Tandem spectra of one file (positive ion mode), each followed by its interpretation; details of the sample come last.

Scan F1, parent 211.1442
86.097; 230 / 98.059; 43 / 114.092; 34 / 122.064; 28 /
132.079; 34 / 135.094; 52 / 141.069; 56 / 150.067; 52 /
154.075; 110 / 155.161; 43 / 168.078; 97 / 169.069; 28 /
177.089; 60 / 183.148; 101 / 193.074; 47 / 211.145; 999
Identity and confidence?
Ion C11H19N2O2+, likely [M+H]+ of C11H18N2O2; structure open. Estimated probability 0.87. tR 8.1 min.
Chance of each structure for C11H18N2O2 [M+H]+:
- 0.21 Cyclo(proline-leucine), CC(C)CC1NC(=O)C2CCCN2C1=O
- 0.04 CCCCC1NC(=O)C2CCCN2C1=O
- 0.75 none of these
Peaks:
- 86.097: C5H12N+
- 98.059: C5H8NO+
- 114.092: C6H12NO+
- 132.079: C9H10N+
- 183.148: C10H19N2O+
- 211.145: C11H19N2O2+ (precursor)

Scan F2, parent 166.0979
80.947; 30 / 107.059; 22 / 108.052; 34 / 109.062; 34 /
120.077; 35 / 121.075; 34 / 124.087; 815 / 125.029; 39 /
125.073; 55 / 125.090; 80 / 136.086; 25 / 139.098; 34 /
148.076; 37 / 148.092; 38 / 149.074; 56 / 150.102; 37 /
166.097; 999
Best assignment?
Ion C8H12N3O+, likely [M+H]+ of C8H11N3O; structure open. A better scan would help confirm this. Estimated probability 0.92. tR 8.2 min.
Chance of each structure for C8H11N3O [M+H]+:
- 0.07 N-(2,5-dimethylpyrimidin-4-yl)acetamide, CC(=O)Nc1nc(C)ncc1C (in silico)
- 0.06 N-(2,6-dimethylpyrimidin-4-yl)acetamide, CC(=O)Nc1cc(C)nc(C)n1 (in silico)
- 0.05 N-(4,6-dimethylpyrimidin-2-yl)acetamide, CC(=O)Nc1nc(C)cc(C)n1
- 0.82 none of these
Peaks:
- 121.075: C7H9N2+
- 124.087: C6H10N3+
- 166.097: C8H12N3O+ (precursor)

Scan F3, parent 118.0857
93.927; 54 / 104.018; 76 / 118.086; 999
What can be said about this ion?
Best ion formula, uncertain: C5H12NO2+. A better scan would help confirm this. tR 8.3 min.

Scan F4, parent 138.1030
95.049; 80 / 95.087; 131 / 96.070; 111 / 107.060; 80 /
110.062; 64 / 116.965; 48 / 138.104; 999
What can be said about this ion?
Ion C7H12N3+, likely [M+H]+ of C7H11N3; structure open. Estimated probability 0.73. tR 8.3 min.
Chance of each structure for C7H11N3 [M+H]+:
- 0.13 N-methyl-2-(4-methylidenepyrazolidin-3-ylidene)ethanimine, C=C1CNNC1=CC=NC
- 0.87 none of these
Peaks:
- 107.060: C6H7N2+
- 138.104: C7H12N3+ (precursor)

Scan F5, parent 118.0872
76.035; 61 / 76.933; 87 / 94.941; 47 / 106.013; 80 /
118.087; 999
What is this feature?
Best ion formula, uncertain: C5H12NO2+. A better scan would help confirm this. tR 8.3 min.

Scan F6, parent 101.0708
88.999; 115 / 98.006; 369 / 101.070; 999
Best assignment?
Best ion formula, uncertain: C4H9N2O+. A better scan would help confirm this. tR 8.4 min.

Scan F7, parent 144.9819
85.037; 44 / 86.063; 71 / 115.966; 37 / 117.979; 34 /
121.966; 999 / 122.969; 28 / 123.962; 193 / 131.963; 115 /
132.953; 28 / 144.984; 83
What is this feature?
Likely inorganic or metal-containing ion. Estimated probability 0.80. tR 8.6 min.

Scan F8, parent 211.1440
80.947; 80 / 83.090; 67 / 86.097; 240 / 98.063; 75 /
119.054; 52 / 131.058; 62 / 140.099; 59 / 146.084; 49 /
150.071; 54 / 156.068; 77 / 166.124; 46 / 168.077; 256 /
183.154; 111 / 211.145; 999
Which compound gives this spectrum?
Composition C11H19N2O2+; not identified further. A better scan would help confirm this. tR 8.7 min.

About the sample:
Organism: Escherichia coli
MS platform: maXis 4G
Preparation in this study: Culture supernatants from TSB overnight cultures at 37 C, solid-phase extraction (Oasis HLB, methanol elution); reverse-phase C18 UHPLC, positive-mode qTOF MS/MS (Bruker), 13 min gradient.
Medium: tryptic soy broth
Material: culture supernatant
Extract: solid-phase extraction, methanol eluate
Study: AMG Bloom Attack
